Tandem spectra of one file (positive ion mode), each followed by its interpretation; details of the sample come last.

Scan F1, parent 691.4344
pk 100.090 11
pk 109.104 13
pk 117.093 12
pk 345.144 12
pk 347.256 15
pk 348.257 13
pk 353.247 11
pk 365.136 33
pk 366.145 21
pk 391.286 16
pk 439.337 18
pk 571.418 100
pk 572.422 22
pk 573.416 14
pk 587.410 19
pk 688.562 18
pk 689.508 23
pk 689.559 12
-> Ion formula probably C32H67O13S+. This ion alone may not settle the call. Eluted at 455 s.

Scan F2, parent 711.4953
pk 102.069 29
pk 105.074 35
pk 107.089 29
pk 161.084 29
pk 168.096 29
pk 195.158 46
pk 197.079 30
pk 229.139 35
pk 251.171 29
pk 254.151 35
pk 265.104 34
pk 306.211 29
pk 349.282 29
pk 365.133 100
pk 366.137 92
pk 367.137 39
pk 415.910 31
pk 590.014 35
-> Ion formula probably C38H73NaO8P+. This ion alone may not settle the call. Eluted at 477 s.

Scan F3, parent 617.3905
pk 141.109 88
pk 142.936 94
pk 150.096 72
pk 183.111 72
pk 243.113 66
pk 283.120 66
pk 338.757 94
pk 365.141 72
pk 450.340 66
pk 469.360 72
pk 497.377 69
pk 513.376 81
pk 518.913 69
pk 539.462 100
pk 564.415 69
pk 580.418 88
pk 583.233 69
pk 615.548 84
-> Ion formula probably C29H61O11S+. This ion alone may not settle the call. Eluted at 490 s.

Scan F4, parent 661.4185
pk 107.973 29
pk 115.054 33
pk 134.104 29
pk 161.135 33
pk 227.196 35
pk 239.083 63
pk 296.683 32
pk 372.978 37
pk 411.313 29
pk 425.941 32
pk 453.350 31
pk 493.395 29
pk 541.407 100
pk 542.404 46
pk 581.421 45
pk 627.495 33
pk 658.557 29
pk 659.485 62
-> Ion formula probably C31H65O12S+. This ion alone may not settle the call. Eluted at 491 s.

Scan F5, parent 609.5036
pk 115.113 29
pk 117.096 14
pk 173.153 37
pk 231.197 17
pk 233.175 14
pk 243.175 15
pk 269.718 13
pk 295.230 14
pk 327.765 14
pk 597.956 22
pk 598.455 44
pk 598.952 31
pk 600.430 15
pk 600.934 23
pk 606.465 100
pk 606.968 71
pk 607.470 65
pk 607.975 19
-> Ion formula probably C32H69N2O8+. This ion alone may not settle the call. Much of the strong signal is not assigned to this ion. Eluted at 534 s.

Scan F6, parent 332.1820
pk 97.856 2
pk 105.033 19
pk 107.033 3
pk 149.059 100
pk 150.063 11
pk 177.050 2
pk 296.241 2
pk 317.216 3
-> Ion formula probably C19H26NO4+. This scan alone may not settle the call. Eluted at 584 s.

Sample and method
Organism: Homo sapiens
MS platform: maXis
Material: skin swab
Data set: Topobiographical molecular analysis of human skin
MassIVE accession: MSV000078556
